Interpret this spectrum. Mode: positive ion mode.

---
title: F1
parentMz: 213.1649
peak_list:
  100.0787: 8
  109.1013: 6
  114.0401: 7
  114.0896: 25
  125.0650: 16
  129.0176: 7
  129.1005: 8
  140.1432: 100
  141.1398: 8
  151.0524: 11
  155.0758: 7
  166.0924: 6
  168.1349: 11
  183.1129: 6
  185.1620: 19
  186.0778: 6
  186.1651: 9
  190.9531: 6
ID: No formula scored well. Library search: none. tR 9.6 min.

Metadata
Study organism: Colostethus panamansis
Mass spectrometer: maXis
Setting: dorsal skin
Medium: R2A broth
Extract: ethyl acetate
Title: 3D molecular cartography of the Panamanian rocket frog Colostethus panamansis (Dendrobatidae)
Keywords: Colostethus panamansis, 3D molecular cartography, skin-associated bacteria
